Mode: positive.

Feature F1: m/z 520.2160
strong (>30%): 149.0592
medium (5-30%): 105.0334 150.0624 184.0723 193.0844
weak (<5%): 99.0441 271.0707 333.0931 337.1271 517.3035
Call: C26H34NO10+; most likely C26H30O10 as [M+NH4]+. No structure assigned. Class: Benzene and substituted derivatives. This scan alone may not settle the call. Elutes at 6.2 min.
Peak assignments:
105.0334 = C7H5O+
149.0592 = C9H9O2+
337.1271 = C17H21O7+
Structure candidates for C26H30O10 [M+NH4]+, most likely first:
O=C(CCC(=O)OCCOCCOC(=O)c1ccccc1)OCCOCCOC(=O)c1ccccc1 (in silico) 19%
something else 81%

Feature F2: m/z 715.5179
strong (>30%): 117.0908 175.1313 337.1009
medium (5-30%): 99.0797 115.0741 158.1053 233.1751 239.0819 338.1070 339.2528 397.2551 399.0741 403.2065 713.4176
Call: Tentatively PPG (12), CC(O)COC(C)COC(C)COC(C)COC(C)COC(C)COC(C)COC(C)COC(C)COC(C)COC(C)COC(C)CO or a related isomer (C36H74O13, [M+H]+). Elutes at 6.3 min.
Peak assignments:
99.0797 = C6H11O+
115.0741 = C6H11O2+
117.0908 = C6H13O2+
233.1751 = C12H25O4+
339.2528 = C20H35O4+
Structure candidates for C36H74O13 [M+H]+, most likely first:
PPG (12), CC(O)COC(C)COC(C)COC(C)COC(C)COC(C)COC(C)COC(C)COC(C)COC(C)COC(C)COC(C)CO 37%
something else 63%

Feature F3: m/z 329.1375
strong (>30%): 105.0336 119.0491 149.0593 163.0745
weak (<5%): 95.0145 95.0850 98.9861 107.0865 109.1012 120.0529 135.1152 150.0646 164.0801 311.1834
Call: [M+H]+ of C19H20O5; best candidate, uncertain: 2-(2-benzoyloxyethoxy)ethyl 4-methylbenzoate, Cc1ccc(C(=O)OCCOCCOC(=O)c2ccccc2)cc1. Class: Benzene and substituted derivatives. This scan alone may not settle the call. Elutes at 6.4 min.
Peak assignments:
95.0850 = C7H11+
105.0336 = C7H5O+
109.1012 = C8H13+
119.0491 = C8H7O+
149.0593 = C9H9O2+
163.0745 = C10H11O2+
Structure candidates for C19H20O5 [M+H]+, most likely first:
2-(2-benzoyloxyethoxy)ethyl 4-methylbenzoate, Cc1ccc(C(=O)OCCOCCOC(=O)c2ccccc2)cc1 51%
something else 49%

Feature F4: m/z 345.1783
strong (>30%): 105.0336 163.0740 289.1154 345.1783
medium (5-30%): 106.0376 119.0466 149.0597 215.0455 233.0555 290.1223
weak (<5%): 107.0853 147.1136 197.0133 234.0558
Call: C15H31NaO5P+; most likely C15H31O5P as [M+Na]+. No structure assigned. Class: Organic phosphonic acids and derivatives. This scan alone may not settle the call. Elutes at 6.5 min.
Peak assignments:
105.0336 = C7H5O+
215.0455 = C7H13NaO4P+
233.0555 = C7H15NaO5P+
345.1783 = precursor
Structure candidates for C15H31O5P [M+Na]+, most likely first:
butyl 3-dibutoxyphosphorylpropanoate, CCCCOC(=O)CCP(=O)(OCCCC)OCCCC 29%
butyl 2-dibutoxyphosphorylpropanoate, CCCCOC(=O)C(C)P(=O)(OCCCC)OCCCC 4%
something else 67%

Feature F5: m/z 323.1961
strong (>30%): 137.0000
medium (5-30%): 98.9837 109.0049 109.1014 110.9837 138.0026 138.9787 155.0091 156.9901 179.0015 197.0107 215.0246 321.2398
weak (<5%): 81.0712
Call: Best ion formula, uncertain: C15H32O5P+. Class: Organic phosphonic acids and derivatives. Elutes at 6.5 min.
Peak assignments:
81.0712 = C6H9+
98.9837 = H4O4P+
109.0049 = C2H6O3P+
109.1014 = C8H13+
110.9837 = CH4O4P+
137.0000 = C3H6O4P+
138.9787 = C2H4O5P+
Structure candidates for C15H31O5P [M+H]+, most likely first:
butyl 3-dibutoxyphosphorylpropanoate, CCCCOC(=O)CCP(=O)(OCCCC)OCCCC 35%
butyl 2-dibutoxyphosphorylpropanoate, CCCCOC(=O)C(C)P(=O)(OCCCC)OCCCC 7%
something else 58%

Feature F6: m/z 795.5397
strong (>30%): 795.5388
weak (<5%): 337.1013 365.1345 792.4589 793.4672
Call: Best ion formula, uncertain: C39H80NaO14+. This ion alone may not settle the call. Elutes at 6.6 min.

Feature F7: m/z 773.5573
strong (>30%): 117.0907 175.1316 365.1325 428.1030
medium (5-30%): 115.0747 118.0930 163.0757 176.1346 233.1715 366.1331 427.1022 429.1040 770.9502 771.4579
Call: Best ion formula, uncertain: C39H81O14+. This scan alone may not settle the call. Elutes at 6.6 min.

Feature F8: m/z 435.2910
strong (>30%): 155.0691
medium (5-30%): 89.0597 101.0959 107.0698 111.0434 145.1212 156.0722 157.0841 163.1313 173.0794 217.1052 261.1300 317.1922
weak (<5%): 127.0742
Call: Likely Bis[2-(2-butoxyethoxy)ethyl] hexandioate, CCCCOCCOCCOC(=O)CCCCC(=O)OCCOCCOCCCC (C22H42O8, [M+H]+). Elutes at 6.7 min.

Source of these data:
MS platform: maXis
Run details: material: swab
Dataset: International Space Station Swab Testing - Maxis
Keywords: International Space Station, ISS, Swabs, Test
Repository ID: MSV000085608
